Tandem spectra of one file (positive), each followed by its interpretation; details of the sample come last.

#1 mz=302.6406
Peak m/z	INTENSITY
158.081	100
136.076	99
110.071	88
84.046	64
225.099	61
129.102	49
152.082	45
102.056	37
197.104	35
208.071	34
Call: By mass alone: 102.056 C4H8NO2+, 84.046 C4H6NO+. Possible markers: 84.046 (glutamate or glutamine fragment). Eluted at 0.6 min.

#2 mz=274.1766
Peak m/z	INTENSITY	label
86.097	100	C5H12N+
144.102	36	C7H14NO2+
84.082	28	C5H10N+
129.102	25
157.133	23
70.067	19
158.085	17	C10H10N2+•
175.119	15
84.046	12	C4H6NO+
201.123	11	C9H17N2O3+ loss of C3H7NO
Call: Ion formula probably C12H24N3O4+. Eluted at 0.6 min.
Ranked candidates for C12H23N3O4 [M+H]+: Ile-Ala-Ala, CCC(C)C(N)C(=O)NC(C)C(=O)NC(C)C(=O)O: 0.21; Leu-Ala-Ala, CC(C)CC(N)C(=O)NC(C)C(=O)NC(C)C(=O)O: 0.09; Ala-Ala-Ile, CCC(C)C(NC(=O)C(C)NC(=O)C(C)N)C(=O)O: 0.05; Ala-Ile-Ala, CCC(C)C(NC(=O)C(C)N)C(=O)NC(C)C(=O)O: 0.03; not listed: 0.62

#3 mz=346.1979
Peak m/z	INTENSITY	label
86.098	100	C5H12N+
185.165	62	C10H21N2O+
233.113	24	C9H17N2O5+
72.083	21
147.076	9	C5H11N2O3+
213.161	7	C11H21N2O2+
186.168	5
136.076	4
171.149	4	C9H19N2O+
144.103	4	C7H14NO2+
Call: C15H28N3O6+; most likely C15H27N3O6 as [M+H]+. No structure assigned. Eluted at 0.6 min.
Ranked candidates for C15H27N3O6 [M+H]+: Leu-Val-Asp, CC(C)CC(N)C(=O)NC(C(=O)NC(CC(=O)O)C(=O)O)C(C)C: 0.30; Ile-Val-Asp, CCC(C)C(N)C(=O)NC(C(=O)NC(CC(=O)O)C(=O)O)C(C)C: 0.10; not listed: 0.60

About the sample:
Source given for the study: food metagenome
Acquired on: maXis
Study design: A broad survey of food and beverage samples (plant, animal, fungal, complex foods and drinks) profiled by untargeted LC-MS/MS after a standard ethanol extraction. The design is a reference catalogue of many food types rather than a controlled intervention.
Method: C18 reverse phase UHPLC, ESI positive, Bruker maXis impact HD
Setting: solid material, frozen
Material: Kiwi_fruit_raw
Food category: food_source_plant
Extract: ethanol-water (19:1)
Data set: GFOP - Food - Beverage - Data set 1
Keywords: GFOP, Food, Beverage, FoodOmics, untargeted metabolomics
